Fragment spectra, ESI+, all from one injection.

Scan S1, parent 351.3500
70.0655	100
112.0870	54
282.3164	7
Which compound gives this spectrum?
Fragments with one fitting formula: 70.0655 C4H8N+. Commonly read as 70.0655 (proline immonium), though other structures fit. Formula candidates: C21H43N4+, score 0.14. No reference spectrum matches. Eluted at 7.5 min.

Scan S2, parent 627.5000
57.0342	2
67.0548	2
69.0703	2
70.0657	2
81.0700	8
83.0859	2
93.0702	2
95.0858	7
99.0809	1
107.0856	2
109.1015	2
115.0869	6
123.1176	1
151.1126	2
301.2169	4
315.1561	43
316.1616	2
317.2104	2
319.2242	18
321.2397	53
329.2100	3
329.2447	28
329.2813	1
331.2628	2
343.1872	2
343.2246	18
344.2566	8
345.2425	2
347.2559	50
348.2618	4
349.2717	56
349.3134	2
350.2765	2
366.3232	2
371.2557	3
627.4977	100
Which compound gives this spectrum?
Likely formula C38H68O5 ([M+Na]+, ion C38H68NaO5+). Confidence 0.79. Eluted at 7.4 min.
Peak assignments: 627.4977 = precursor; 371.2557 = C22H36NaO3+; 349.2717 = C20H38NaO3+; 347.2559 = C20H36NaO3+; 343.2246 = C20H32NaO3+; 329.2447 = C20H34NaO2+; 321.2397 = C18H34NaO3+; 319.2242 = C18H32NaO3+; 315.1561 = C17H24NaO4+; 301.2169 = C20H29O2+; 151.1126 = C10H15O+; 95.0858 = C7H11+; 81.0700 = C6H9+

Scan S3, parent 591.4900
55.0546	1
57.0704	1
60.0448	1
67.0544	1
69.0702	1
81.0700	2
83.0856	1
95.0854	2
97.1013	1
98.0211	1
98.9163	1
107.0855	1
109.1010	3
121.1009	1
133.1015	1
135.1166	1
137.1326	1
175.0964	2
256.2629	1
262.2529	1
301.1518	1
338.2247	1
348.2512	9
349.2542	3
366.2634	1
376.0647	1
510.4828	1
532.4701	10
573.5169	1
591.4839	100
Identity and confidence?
Fragments with one fitting formula: 137.1326 C10H17+, 135.1166 C10H15+, 109.1010 C8H13+, 107.0855 C8H11+, 97.1013 C7H13+, 95.0854 C7H11+, 83.0856 C6H11+, 81.0700 C6H9+, 69.0702 C5H9+, 67.0544 C5H7+, 60.0448 C2H6NO+, 57.0704 C4H9+, 55.0546 C4H7+. No confident formula. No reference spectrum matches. Eluted at 7.4 min.

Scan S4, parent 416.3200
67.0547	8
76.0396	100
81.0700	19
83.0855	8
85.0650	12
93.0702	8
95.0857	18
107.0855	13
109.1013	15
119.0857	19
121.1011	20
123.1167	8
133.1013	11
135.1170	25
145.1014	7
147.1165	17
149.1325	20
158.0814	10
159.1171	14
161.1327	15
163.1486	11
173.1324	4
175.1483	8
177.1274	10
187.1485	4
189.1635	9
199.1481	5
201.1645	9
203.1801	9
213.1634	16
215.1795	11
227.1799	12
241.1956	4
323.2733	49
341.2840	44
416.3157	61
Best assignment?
Fragments with one fitting formula: 163.1486 C12H19+, 161.1327 C12H17+, 159.1171 C12H15+, 149.1325 C11H17+, 147.1165 C11H15+, 145.1014 C11H13+, 135.1170 C10H15+, 123.1167 C9H15+, 119.0857 C9H11+, 109.1013 C8H13+, 107.0855 C8H11+, 95.0857 C7H11+, 93.0702 C7H9+, 83.0855 C6H11+, 81.0700 C6H9+, 76.0396 C2H6NO2+, 67.0547 C5H7+. No confident formula. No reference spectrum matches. Eluted at 7.5 min.

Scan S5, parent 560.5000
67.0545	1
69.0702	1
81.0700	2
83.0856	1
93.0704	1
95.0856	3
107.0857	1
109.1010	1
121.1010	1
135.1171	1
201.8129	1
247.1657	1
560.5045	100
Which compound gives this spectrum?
Formula candidates: C31H66N3O5+, score 0.60; C36H66NO3+, score 0.16. Assuming C31H66N3O5+: fragment formulas: 247.1657 C11H23N2O4+, 135.1171 C10H15+, 109.1010 C8H13+, 107.0857 C8H11+, 95.0856 C7H11+, 93.0704 C7H9+, 83.0856 C6H11+, 81.0700 C6H9+, 69.0702 C5H9+, 67.0545 C5H7+. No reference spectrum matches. Eluted at 7.7 min.

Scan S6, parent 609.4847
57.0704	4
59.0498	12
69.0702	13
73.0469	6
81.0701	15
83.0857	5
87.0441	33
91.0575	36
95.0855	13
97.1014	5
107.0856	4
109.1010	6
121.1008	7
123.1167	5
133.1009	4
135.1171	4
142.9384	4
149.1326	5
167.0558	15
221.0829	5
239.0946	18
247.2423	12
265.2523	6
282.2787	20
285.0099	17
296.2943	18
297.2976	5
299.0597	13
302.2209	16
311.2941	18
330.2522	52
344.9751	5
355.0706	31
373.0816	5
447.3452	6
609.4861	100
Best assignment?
Tentatively the lipid FA 36:5;O2 ethyl ester (C38H66O4, [M+Na]+). This ion alone may not settle the call. Confidence 0.62. Eluted at 7.5 min.
Peak assignments: 609.4861 = precursor; 311.2941 = C20H39O2+; 265.2523 = C18H33O+; 247.2423 = C18H31+; 149.1326 = C11H17+; 135.1171 = C10H15+; 123.1167 = C9H15+; 109.1010 = C8H13+; 107.0856 = C8H11+; 97.1014 = C7H13+; 95.0855 = C7H11+; 87.0441 = C4H7O2+; 83.0857 = C6H11+; 81.0701 = C6H9+; 69.0702 = C5H9+; 59.0498 = C3H7O+; 57.0704 = C4H9+

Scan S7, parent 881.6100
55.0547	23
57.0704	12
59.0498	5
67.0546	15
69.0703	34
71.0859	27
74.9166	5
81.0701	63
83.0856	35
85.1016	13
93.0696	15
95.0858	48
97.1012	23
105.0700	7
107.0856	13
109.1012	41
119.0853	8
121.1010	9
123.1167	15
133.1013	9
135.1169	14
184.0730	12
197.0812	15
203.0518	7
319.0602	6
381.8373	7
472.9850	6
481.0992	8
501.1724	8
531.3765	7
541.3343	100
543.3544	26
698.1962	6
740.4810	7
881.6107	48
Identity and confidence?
Fragments with one fitting formula: 135.1169 C10H15+, 123.1167 C9H15+, 119.0853 C9H11+, 109.1012 C8H13+, 107.0856 C8H11+, 105.0700 C8H9+, 97.1012 C7H13+, 95.0858 C7H11+, 93.0696 C7H9+, 85.1016 C6H13+, 83.0856 C6H11+, 81.0701 C6H9+, 71.0859 C5H11+, 69.0703 C5H9+, 67.0546 C5H7+, 59.0498 C3H7O+, 57.0704 C4H9+, 55.0547 C4H7+. No confident formula. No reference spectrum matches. Eluted at 7.4 min.

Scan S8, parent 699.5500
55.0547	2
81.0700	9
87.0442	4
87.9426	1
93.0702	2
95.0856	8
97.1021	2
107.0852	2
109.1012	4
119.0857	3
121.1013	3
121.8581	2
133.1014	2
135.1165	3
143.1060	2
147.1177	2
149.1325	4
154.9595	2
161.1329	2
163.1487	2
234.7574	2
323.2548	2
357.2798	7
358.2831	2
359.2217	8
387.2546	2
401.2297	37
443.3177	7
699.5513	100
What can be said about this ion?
Fragments with one fitting formula: 161.1329 C12H17+, 149.1325 C11H17+, 147.1177 C11H15+, 135.1165 C10H15+, 119.0857 C9H11+, 109.1012 C8H13+, 107.0852 C8H11+, 95.0856 C7H11+, 93.0702 C7H9+, 87.0442 C4H7O2+, 81.0700 C6H9+. No confident formula. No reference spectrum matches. Eluted at 7.4 min.

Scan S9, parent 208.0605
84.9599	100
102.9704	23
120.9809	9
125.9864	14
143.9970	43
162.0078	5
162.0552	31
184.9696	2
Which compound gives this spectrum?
Best ion formula, uncertain: C10H10NO4+. The call may need more than this one scan. Some main peaks are unassigned, so the spectrum may be mixed. Eluted at 8.0 min.

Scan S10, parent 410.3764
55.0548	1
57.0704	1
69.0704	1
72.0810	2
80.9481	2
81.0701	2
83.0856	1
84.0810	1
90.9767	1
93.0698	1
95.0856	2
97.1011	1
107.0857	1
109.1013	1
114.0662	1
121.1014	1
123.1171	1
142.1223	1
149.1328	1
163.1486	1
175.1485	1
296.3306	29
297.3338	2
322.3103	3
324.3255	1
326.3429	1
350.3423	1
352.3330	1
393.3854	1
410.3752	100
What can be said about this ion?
Fragments with one fitting formula: 109.1013 C8H13+, 95.0856 C7H11+, 81.0701 C6H9+, 72.0810 C4H10N+. Formula candidates: C29H48N+, score 0.12. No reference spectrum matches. Eluted at 7.7 min.

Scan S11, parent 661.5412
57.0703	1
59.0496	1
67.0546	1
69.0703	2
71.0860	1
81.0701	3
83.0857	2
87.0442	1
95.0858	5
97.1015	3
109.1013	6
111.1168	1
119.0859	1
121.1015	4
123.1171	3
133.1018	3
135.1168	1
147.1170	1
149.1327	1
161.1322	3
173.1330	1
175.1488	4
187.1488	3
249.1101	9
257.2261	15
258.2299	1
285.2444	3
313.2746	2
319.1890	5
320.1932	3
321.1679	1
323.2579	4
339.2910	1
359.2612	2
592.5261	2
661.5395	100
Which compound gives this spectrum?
Best ion formula, uncertain: C39H74NaO6+. A better scan would help confirm this. Confidence 0.71. Eluted at 7.5 min.
Peak assignments: 661.5395 = precursor; 339.2910 = C21H39O3+; 313.2746 = C19H37O3+; 285.2444 = C17H33O3+; 257.2261 = C19H29+; 249.1101 = C12H18NaO4+; 187.1488 = C14H19+; 175.1488 = C13H19+; 173.1330 = C13H17+; 161.1322 = C12H17+; 149.1327 = C11H17+; 147.1170 = C11H15+; 135.1168 = C10H15+; 123.1171 = C9H15+; 119.0859 = C9H11+; 111.1168 = C8H15+; 109.1013 = C8H13+; 97.1015 = C7H13+; 95.0858 = C7H11+; 87.0442 = C4H7O2+; 83.0857 = C6H11+; 81.0701 = C6H9+; 71.0860 = C5H11+; 69.0703 = C5H9+; 67.0546 = C5H7+; 59.0496 = C3H7O+; 57.0703 = C4H9+

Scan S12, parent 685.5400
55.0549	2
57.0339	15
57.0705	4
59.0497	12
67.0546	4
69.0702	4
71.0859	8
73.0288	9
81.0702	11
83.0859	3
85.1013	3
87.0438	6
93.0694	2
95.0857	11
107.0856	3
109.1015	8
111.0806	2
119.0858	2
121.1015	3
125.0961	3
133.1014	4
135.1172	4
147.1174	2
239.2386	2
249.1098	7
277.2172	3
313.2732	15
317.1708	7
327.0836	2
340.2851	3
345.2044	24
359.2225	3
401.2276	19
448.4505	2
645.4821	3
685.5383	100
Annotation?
Fragments with one fitting formula: 147.1174 C11H15+, 135.1172 C10H15+, 119.0858 C9H11+, 109.1015 C8H13+, 107.0856 C8H11+, 95.0857 C7H11+, 93.0694 C7H9+, 87.0438 C4H7O2+, 85.1013 C6H13+, 83.0859 C6H11+, 81.0702 C6H9+, 73.0288 C3H5O2+, 71.0859 C5H11+, 69.0702 C5H9+, 67.0546 C5H7+, 59.0497 C3H7O+, 57.0705 C4H9+, 57.0339 C3H5O+, 55.0549 C4H7+. No confident formula. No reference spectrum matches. Eluted at 7.5 min.

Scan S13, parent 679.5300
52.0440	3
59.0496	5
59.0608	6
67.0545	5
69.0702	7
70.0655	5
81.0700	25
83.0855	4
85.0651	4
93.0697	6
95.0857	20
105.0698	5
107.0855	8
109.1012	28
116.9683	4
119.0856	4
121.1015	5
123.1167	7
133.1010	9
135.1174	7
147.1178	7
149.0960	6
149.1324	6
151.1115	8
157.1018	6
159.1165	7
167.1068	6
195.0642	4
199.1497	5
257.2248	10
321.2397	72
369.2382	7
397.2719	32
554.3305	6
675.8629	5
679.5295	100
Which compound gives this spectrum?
Best ion formula, uncertain: C42H72NaO5+. This ion alone may not settle the call. Confidence 0.55. Eluted at 7.5 min.
Peak assignments: 679.5295 = precursor; 369.2382 = C22H34NaO3+; 321.2397 = C18H34NaO3+; 167.1068 = C10H15O2+; 159.1165 = C12H15+; 157.1018 = C12H13+; 151.1115 = C10H15O+; 149.1324 = C11H17+; 149.0960 = C10H13O+; 147.1178 = C11H15+; 135.1174 = C10H15+; 123.1167 = C9H15+; 119.0856 = C9H11+; 109.1012 = C8H13+; 107.0855 = C8H11+; 105.0698 = C8H9+; 95.0857 = C7H11+; 93.0697 = C7H9+; 85.0651 = C5H9O+; 83.0855 = C6H11+; 81.0700 = C6H9+; 69.0702 = C5H9+; 67.0545 = C5H7+; 59.0496 = C3H7O+

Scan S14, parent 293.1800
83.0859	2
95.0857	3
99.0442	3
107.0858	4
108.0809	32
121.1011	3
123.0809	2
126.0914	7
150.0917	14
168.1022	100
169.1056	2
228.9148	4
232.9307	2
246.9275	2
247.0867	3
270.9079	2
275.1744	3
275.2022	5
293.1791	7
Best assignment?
Fragments with one fitting formula: 108.0809 C7H10N+. No confident formula. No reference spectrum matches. Eluted at 8.0 min.

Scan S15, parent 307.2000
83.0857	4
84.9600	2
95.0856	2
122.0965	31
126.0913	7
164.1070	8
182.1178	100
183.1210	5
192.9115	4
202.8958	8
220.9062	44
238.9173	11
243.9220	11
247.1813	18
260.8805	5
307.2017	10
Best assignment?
Likely formula C17H26N2O3 ([M+H]+, ion C17H27N2O3+). Confidence 0.76. Eluted at 7.8 min.
Peak assignments: 307.2017 = precursor; 247.1813 = C15H23N2O+ (loss of C2H4O2); 182.1178 = C10H16NO2+; 164.1070 = C10H14NO+; 126.0913 = C7H12NO+; 122.0965 = C8H12N+; 83.0857 = C6H11+

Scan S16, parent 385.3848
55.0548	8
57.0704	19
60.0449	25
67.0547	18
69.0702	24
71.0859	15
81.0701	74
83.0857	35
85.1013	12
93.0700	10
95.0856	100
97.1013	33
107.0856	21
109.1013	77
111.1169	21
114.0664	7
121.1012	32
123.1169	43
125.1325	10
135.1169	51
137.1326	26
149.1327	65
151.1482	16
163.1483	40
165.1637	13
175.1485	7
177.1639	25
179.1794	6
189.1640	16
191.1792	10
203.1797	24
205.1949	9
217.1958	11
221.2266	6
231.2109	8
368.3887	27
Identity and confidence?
Best ion formula, uncertain: C28H49+. Confidence 0.76. Eluted at 7.7 min.
Peak assignments: 231.2109 = C17H27+; 221.2266 = C16H29+; 217.1958 = C16H25+; 205.1949 = C15H25+; 203.1797 = C15H23+; 191.1792 = C14H23+; 189.1640 = C14H21+; 179.1794 = C13H23+; 177.1639 = C13H21+; 175.1485 = C13H19+; 165.1637 = C12H21+; 163.1483 = C12H19+; 151.1482 = C11H19+; 149.1327 = C11H17+; 137.1326 = C10H17+; 135.1169 = C10H15+; 125.1325 = C9H17+; 123.1169 = C9H15+; 111.1169 = C8H15+; 109.1013 = C8H13+; 107.0856 = C8H11+; 97.1013 = C7H13+; 95.0856 = C7H11+; 93.0700 = C7H9+; 85.1013 = C6H13+; 83.0857 = C6H11+; 81.0701 = C6H9+; 71.0859 = C5H11+; 69.0702 = C5H9+; 67.0547 = C5H7+; 57.0704 = C4H9+; 55.0548 = C4H7+
Structure candidates, most likely first: Campestanol, CC(C)C(C)CCC(C)C1CCC2C3CCC4CC(O)CCC4(C)C3CCC12C as [M+H-H2O]+, p=14%; CC(CCCC(C)(C)C)C1CCC2C3CCC4CC(O)CCC4(C)C3CCC12C as [M+H-H2O]+, p=7%; CC(C)CCCC(C)C1CCC2C3CCC4(C)C=CCCC4(C)C3CCC12C as [M+H]+, p=3%; other, p=76%

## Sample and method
Sample origin: Homo sapiens
MS platform: Q Exactive
Sample: material: feces; method: C18 positive ESI, Q Exactive; extract: ethanol-water (9:1); clinical group: healthy
Dataset: Amerindians UrbanizationGradient
